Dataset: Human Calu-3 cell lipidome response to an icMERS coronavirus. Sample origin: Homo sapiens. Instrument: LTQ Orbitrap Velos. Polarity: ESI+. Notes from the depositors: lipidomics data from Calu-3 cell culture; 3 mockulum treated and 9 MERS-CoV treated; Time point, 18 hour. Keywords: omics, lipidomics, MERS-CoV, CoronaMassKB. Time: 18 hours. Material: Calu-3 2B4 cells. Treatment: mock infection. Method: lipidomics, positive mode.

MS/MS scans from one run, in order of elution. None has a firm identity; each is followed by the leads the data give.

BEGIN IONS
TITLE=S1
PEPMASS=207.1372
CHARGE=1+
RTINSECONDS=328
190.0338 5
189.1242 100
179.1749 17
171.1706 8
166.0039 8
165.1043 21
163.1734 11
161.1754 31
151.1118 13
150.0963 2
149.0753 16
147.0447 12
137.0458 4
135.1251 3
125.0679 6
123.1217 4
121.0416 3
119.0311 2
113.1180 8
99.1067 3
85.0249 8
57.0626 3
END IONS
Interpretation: Tentative composition C13H19O2+. A better scan would help confirm this.

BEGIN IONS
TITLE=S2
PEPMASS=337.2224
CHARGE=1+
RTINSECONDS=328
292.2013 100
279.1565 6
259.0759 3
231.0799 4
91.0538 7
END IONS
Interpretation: Neutral losses: CH3NO to 292.2013. Candidate ion formulas, none certain: C17H29N4O3+ 0.76. Top candidate: [M+H]+ of C17H28N4O3. Assuming C17H29N4O3+: main product ions: 292.2013 C16H26N3O2+, 91.0538 C7H7+. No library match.

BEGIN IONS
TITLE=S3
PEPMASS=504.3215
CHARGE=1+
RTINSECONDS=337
487.2968 18 C29H44O4P+ (NH3 lost)
444.3004 41
443.2933 7
431.2334 70 C25H36O4P+ (C4H11N lost)
430.2844 15
375.1716 100 C21H28O4P+
372.2395 16
371.2388 9
319.1068 6
314.2036 7
313.1982 5
312.1853 9
311.1835 6
256.1588 5
255.1572 5
254.1435 4
253.1404 9
197.1164 4
195.1000 8
192.1592 13
171.1490 69
100.1120 11
END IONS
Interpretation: Tentative composition C29H47NO4P+. This ion alone may not settle the call.

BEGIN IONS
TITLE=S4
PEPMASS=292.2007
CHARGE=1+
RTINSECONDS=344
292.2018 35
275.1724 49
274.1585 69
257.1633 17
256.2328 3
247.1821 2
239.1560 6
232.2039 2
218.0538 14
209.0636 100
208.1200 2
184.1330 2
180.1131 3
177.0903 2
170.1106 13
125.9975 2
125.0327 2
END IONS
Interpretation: Tentative composition C16H26N3O2+. A better scan would help confirm this. Much of the strong signal is not assigned to this ion.

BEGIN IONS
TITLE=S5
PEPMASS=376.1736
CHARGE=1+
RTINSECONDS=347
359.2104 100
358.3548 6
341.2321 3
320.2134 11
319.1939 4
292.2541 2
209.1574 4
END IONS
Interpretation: Tentative composition C20H26NO6+. A better scan would help confirm this. Much of the strong signal is not assigned to this ion.

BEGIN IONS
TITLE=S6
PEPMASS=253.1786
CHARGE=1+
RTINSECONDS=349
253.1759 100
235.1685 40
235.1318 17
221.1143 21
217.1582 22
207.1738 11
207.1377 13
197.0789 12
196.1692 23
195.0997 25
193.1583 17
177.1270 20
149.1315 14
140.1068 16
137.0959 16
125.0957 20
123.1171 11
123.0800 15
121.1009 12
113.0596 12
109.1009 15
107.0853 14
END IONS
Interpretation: Neutral losses: H2O to 235.1685, 2 H2O to 217.1582, C2H6O to 207.1377, C2H4O2 to 193.1583. Fragments with one fitting formula: 137.0959 C9H13O+, 123.1171 C9H15+, 121.1009 C9H13+, 113.0596 C6H9O2+, 109.1009 C8H13+, 107.0853 C8H11+. Formula: undetermined. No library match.

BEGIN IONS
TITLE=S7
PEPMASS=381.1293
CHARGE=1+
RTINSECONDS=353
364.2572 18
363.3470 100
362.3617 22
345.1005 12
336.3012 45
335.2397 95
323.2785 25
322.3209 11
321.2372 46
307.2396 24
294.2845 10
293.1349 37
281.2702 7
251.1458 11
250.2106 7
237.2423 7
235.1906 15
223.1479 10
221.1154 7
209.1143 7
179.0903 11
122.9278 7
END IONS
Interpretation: Tentative composition C20H22NaO6+.

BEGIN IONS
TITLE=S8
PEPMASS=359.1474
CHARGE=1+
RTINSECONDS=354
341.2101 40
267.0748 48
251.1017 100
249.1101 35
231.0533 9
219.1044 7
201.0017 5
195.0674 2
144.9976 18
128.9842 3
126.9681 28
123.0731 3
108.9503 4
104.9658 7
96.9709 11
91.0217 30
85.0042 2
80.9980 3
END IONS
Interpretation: Tentative composition C20H23O6+. A better scan would help confirm this. Much of the strong signal is not assigned to this ion.

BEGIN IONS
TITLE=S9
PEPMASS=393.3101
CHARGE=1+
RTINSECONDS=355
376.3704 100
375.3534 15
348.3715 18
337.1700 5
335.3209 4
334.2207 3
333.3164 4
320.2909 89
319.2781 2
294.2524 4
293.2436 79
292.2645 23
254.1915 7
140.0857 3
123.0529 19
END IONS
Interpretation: Tentative composition C23H41N2O3+. A better scan would help confirm this. Much of the strong signal is not assigned to this ion.

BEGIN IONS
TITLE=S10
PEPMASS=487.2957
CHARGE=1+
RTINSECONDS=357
431.2331 4 C25H36O4P+ (C4H8 lost)
413.2491 3
375.1717 100 C21H28O4P+
371.2040 9
355.2101 4
353.2289 3
319.1090 51 C17H20O4P+
313.1623 2
311.1824 4
297.1680 4
295.1872 10
281.1726 3
263.0468 9 C13H12O4P+
255.1191 3
253.1412 8
239.1253 9
237.1459 8
223.1301 4
195.0992 6
181.0833 9
179.1041 5
123.0416 3
END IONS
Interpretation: Ion C29H44O4P+, likely [M+H]+ of C29H43O4P; structure open. A better scan would help confirm this.
Possible structures for C29H43O4P [M+H]+ (probability): CC(C)(C)c1cc2c(c(C(C)(C)C)c1)OP(=O)(O)Oc1c(cc(C(C)(C)C)cc1C(C)(C)C)C2, p=0.38; CC(C)(C)c1ccc2c(C(C)(C)C)c1Cc1c(C(C)(C)C)ccc(c1C(C)(C)C)OP(=O)(O)O2, p=0.03; COP1(=O)Oc2c(cc(C(C)(C)C)cc2C(C)(C)C)-c2cc(C(C)(C)C)cc(C(C)(C)C)c2O1, p=0.03; CC(C)(C)c1cc2c(c(C(C)(C)C)c1)Cc1c(cc(C(C)(C)C)cc1C(C)(C)C)OP(=O)(O)O2, p=0.03; other, p=0.53

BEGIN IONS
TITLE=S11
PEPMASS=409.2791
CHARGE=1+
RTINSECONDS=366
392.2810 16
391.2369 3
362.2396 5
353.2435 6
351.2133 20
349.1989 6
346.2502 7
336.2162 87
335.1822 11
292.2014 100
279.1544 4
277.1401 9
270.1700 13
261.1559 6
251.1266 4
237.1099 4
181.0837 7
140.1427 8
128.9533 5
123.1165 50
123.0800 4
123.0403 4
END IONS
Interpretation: Fragments with one fitting formula: 140.1427 C9H18N+, 123.1165 C9H15+. Candidate ion formulas, none certain: C21H37N4O4+ 0.24. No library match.

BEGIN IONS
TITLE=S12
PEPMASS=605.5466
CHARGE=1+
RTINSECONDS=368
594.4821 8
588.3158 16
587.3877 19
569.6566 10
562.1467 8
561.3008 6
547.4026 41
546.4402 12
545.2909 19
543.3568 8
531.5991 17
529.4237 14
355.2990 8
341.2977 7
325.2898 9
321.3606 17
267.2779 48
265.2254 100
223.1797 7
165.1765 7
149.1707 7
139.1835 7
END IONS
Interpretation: Composition C39H73O4+; not identified further. A better scan would help confirm this.

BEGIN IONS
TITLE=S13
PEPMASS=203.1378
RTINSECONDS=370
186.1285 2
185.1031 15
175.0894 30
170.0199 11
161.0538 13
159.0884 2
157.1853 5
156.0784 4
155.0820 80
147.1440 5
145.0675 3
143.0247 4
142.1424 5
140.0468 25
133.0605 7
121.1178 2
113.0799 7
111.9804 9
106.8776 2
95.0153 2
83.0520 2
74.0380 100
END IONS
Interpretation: Tentative composition C9H19N2O3+. A better scan would help confirm this. Much of the strong signal is not assigned to this ion.

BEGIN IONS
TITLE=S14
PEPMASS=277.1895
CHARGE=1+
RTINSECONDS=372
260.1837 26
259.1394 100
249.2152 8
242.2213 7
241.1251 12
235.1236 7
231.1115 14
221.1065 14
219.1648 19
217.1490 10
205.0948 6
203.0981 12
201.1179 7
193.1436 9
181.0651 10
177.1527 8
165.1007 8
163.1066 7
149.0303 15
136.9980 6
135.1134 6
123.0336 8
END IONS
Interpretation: Tentative composition C16H25N2O2+. A better scan would help confirm this. Much of the strong signal is not assigned to this ion.

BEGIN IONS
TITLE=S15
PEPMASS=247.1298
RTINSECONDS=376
247.1313 100 C15H19O3+ (precursor)
229.1582 6
229.1217 6 C15H17O2+ (H2O lost)
219.1379 8 C14H19O2+ (CO lost)
219.0560 2
217.1222 2 C14H17O2+ (CH2O lost)
205.1579 2
205.1216 2 C13H17O2+ (C2H2O lost)
205.0863 2 C12H13O3+ (C3H6 lost)
201.1272 9 C14H17O+ (CH2O2 lost)
191.1065 4 C12H15O2+ (C3H4O lost)
189.1269 2 C13H17O+ (C2H2O2 lost)
189.0909 4 C12H13O2+ (C3H6O lost)
187.1112 3 C13H15O+ (C2H4O2 lost)
177.0907 3 C11H13O2+ (C4H6O lost)
173.0960 3 C12H13O+ (C3H6O2 lost)
151.0753 3 C9H11O2+ (C6H8O lost)
149.0959 3 C10H13O+ (C5H6O2 lost)
149.0594 23 C9H9O2+ (C6H10O lost)
137.0959 2 C9H13O+
135.0801 6 C9H11O+
125.0594 6 C7H9O2+
END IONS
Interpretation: Tentative composition C15H19O3+.
